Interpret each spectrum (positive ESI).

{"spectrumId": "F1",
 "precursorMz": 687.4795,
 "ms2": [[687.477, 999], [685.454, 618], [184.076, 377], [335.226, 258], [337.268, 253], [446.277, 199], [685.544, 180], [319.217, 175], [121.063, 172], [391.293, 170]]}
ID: No formula scored well. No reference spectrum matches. It comes off at 562 s.

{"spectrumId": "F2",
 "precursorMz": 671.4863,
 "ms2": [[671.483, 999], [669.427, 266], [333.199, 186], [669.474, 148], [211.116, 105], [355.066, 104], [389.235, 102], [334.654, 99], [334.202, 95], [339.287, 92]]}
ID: No formula scored well. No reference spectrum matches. It comes off at 654 s.

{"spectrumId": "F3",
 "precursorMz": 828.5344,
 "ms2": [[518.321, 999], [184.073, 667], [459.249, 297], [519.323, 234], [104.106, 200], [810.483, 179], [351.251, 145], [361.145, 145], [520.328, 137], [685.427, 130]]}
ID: No formula scored well. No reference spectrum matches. It comes off at 411 s.

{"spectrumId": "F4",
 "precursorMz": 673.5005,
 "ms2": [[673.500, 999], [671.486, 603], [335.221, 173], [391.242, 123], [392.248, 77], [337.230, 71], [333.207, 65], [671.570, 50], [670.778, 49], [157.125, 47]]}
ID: Tentative composition C39H70NaO7+. The call may need more than this one scan. It comes off at 644 s.

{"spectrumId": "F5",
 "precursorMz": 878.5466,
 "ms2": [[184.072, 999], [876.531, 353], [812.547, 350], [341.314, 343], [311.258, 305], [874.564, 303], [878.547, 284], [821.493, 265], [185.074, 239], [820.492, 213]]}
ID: Tentative composition C46H82NNaO11P+. This ion alone may not settle the call. It comes off at 545 s.

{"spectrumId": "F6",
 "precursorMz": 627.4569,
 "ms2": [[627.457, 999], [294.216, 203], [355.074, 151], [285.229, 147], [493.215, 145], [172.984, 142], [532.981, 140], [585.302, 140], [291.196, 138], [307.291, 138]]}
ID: Tentative composition C37H64NaO6+. This ion alone may not settle the call. It comes off at 645 s.

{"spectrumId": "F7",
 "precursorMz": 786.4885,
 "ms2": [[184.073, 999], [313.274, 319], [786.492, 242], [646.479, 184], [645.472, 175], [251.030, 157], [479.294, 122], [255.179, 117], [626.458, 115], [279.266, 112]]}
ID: Tentative composition C41H73NO11P+. It comes off at 496 s.
Assigned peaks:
- 313.274 C19H37O3+
- 479.294 C27H44O5P+
- 626.458 C35H65NO6P+
- 645.472 C39H65O7+
- 646.479 C35H69NO7P+
- 786.492 C41H73NO11P+ (precursor)

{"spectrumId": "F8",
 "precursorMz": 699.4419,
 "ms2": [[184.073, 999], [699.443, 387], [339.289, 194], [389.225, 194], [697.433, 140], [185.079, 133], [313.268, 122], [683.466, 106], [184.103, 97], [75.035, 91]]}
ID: No formula scored well. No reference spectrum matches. It comes off at 540 s.

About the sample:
Sample origin: Mus musculus
MS platform: maXis
Extract: ethanol-water (9:1)
Method: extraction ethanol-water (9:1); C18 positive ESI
Health: healthy
Genotype: specific pathogen free
Sex: female
Title: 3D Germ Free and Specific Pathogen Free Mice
Tags: mouse
Accession: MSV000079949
